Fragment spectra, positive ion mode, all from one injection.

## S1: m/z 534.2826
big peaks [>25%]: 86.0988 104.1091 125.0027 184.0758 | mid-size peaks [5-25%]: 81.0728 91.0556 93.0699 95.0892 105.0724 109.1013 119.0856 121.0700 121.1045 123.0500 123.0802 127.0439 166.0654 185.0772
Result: Fragments with one fitting formula: 119.0856 C9H11+, 109.1013 C8H13+, 93.0699 C7H9+. No confident formula. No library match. Retention time: 160 s.

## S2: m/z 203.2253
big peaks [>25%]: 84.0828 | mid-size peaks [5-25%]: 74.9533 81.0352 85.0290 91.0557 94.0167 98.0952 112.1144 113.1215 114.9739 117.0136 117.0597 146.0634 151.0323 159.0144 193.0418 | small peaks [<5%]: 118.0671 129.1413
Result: Ion formula probably C10H27N4+. A better scan would help confirm this. Much of the strong signal is not assigned to this ion. Retention time: 130 s.

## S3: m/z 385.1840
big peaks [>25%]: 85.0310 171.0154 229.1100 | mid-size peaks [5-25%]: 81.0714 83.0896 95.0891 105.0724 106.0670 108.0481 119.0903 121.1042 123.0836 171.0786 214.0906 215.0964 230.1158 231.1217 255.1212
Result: Ion formula probably C17H30NaO8+. Another ion of the same compound would help confirm this. Much of the strong signal is not assigned to this ion. Retention time: 155 s.

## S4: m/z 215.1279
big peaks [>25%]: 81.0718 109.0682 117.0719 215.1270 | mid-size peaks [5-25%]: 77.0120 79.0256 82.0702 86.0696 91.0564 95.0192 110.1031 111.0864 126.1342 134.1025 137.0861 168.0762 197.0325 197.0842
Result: Ion formula probably C11H19O4+. The call may need more than this one scan. Much of the strong signal is not assigned to this ion. Retention time: 139 s.

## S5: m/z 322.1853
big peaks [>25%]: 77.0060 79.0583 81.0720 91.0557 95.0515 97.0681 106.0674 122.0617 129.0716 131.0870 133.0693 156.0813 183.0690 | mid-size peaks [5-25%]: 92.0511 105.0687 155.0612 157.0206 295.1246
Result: No confident formula. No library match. Retention time: 154 s.

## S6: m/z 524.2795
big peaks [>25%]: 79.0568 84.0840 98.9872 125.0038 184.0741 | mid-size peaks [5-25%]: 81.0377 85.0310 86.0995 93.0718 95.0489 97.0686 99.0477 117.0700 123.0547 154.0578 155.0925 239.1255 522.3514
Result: Fragments with one fitting formula: 117.0700 C9H9+. No confident formula. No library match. Retention time: 160 s.

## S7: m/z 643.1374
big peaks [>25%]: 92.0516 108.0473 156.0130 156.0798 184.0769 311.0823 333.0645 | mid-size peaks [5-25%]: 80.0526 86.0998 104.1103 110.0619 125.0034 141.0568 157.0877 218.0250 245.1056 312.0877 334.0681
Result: No confident formula. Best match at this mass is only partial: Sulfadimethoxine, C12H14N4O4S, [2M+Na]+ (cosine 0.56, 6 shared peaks). Retention time: 149 s.

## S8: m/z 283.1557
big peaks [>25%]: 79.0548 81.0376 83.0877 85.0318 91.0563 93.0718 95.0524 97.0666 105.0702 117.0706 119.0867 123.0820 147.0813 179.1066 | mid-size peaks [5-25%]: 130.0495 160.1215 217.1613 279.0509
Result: Ion formula probably C15H23O5+. Much of the strong signal is not assigned to this ion. Retention time: 143 s.

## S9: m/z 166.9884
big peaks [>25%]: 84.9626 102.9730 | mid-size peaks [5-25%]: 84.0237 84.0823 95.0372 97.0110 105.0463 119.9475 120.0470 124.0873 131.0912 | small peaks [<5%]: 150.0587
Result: Reads as inorganic or metal-containing ion. A better scan would help confirm this. Retention time: 30 s.

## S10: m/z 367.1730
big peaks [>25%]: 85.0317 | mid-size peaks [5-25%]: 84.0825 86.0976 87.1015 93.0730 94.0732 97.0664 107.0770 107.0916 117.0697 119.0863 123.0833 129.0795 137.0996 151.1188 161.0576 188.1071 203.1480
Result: Fragments with one fitting formula: 119.0863 C9H11+, 97.0664 C6H9O+, 86.0976 C5H12N+. No confident formula. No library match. Retention time: 168 s.

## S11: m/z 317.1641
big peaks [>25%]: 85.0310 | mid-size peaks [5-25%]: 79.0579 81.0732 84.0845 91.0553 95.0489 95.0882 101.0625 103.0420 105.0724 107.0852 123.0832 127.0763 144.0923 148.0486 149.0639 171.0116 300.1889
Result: Fragments with one fitting formula: 91.0553 C7H7+. No confident formula. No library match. Retention time: 153 s.

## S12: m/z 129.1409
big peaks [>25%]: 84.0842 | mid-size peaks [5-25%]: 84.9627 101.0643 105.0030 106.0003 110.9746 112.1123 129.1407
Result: Precursor loses C2H7N to 84.0842. No confident formula. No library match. Retention time: 29 s.

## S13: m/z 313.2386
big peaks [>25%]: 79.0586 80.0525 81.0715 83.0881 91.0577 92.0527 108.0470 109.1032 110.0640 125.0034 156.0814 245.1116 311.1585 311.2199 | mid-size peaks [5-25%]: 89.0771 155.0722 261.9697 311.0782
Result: Ion formula probably C18H33O4+. Another ion of the same compound would help confirm this. Much of the strong signal is not assigned to this ion. Retention time: 171 s.

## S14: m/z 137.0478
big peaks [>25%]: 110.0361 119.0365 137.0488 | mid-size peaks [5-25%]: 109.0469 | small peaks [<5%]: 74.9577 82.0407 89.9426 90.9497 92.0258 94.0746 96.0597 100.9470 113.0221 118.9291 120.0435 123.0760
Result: Precursor loses H2O to 119.0365, HCN to 110.0361. No confident formula. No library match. Retention time: 43 s.

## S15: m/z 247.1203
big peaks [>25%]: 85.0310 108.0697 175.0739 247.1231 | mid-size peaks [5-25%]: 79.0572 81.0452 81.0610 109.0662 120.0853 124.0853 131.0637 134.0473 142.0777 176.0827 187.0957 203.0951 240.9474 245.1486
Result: Fragments with one fitting formula: 109.0662 C7H9O+, 81.0452 C4H5N2+. No confident formula. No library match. Retention time: 137 s.

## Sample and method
Organism: Mus musculus
Mass spectrometer: maXis
Preparation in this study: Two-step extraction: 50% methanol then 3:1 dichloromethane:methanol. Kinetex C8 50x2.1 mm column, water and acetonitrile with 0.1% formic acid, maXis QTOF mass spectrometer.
Material: heart tissue
Health: uninfected control
Title: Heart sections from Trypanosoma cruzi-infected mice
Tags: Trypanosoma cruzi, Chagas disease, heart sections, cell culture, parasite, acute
